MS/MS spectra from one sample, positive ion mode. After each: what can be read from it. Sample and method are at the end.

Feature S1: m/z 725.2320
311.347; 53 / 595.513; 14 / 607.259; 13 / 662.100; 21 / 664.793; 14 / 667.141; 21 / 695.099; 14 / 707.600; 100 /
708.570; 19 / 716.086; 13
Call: Best ion formula, uncertain: C33H41O18+. A better scan would help confirm this. Retention 21.6 min.

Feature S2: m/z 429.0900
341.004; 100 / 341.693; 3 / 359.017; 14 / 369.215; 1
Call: Reads as siloxane background ion. A better scan would help confirm this. Confidence 0.93. Retention 21.6 min.

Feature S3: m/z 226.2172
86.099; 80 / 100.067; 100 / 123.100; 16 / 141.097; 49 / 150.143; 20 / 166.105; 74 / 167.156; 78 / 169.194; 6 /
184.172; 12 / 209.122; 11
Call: Losses from the precursor: C3H6 to 184.172. Fragments with one fitting formula: 169.194 C12H25+, 167.156 C10H19N2+. Formula: undetermined. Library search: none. Retention 21.7 min.

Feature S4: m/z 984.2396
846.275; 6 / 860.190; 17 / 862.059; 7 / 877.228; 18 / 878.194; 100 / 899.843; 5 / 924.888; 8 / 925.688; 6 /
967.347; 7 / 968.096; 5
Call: Reads as siloxane background ion. A better scan would help confirm this. Confidence 0.93. Retention 21.9 min.

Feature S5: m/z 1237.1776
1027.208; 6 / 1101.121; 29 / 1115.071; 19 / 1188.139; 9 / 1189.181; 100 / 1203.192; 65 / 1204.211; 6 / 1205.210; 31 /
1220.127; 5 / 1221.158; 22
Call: Losses from the precursor: H2S to 1203.192, CH4S to 1189.181. Formula: undetermined. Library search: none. Retention 22.1 min.

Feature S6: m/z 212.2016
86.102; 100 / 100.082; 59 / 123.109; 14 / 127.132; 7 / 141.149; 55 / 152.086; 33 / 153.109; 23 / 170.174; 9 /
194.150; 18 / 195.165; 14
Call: Best ion formula, uncertain: C13H26NO+. A better scan would help confirm this. Retention 23.1 min.

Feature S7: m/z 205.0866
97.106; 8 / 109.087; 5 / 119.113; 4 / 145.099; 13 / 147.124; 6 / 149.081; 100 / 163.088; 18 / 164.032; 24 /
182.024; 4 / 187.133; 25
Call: Best ion formula, uncertain: C12H13O3+. A better scan would help confirm this. Some main peaks are unassigned, so the spectrum may be mixed. Retention 23.2 min.

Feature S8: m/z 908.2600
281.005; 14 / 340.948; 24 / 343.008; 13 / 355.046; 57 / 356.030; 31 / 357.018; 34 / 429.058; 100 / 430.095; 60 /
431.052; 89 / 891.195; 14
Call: Reads as siloxane background ion. A better scan would help confirm this. Confidence 0.93. Retention 24.0 min.

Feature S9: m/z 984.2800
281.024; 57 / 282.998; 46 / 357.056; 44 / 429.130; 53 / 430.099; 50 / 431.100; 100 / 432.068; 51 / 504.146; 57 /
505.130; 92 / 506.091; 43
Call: Reads as siloxane background ion. A better scan would help confirm this. Confidence 0.93. Retention 24.5 min.

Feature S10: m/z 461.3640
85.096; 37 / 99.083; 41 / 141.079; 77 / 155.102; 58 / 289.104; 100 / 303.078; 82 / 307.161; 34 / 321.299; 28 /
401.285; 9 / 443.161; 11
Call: Best ion formula, uncertain: C29H49O4+. A better scan would help confirm this. Some main peaks are unassigned, so the spectrum may be mixed. Retention 24.9 min.

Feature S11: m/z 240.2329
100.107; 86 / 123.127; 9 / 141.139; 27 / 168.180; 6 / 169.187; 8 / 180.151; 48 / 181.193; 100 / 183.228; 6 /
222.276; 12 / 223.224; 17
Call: Formula: undetermined. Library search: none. Retention 27.8 min.

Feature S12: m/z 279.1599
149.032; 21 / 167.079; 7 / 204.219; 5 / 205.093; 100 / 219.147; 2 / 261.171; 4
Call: Composition C16H23O4+; not identified further. A better scan would help confirm this. Some main peaks are unassigned, so the spectrum may be mixed. Retention 28.0 min.

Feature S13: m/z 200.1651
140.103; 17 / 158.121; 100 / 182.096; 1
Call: Best ion formula, uncertain: C11H22NO2+. Some main peaks are unassigned, so the spectrum may be mixed. Retention 28.4 min.

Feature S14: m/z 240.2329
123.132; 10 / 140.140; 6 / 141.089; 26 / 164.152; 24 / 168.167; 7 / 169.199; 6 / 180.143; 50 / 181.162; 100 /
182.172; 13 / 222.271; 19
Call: Best ion formula, uncertain: C15H30NO+. A better scan would help confirm this. Retention 28.9 min.

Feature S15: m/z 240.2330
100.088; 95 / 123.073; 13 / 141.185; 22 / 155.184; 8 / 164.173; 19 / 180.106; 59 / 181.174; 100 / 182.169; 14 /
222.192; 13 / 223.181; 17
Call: Best ion formula, uncertain: C15H30NO+. A better scan would help confirm this. Retention 33.0 min.

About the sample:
Instrument: LTQ Velos ETD
Run type: blank
Method: lipidomics LC-MS/MS positive mode
Study: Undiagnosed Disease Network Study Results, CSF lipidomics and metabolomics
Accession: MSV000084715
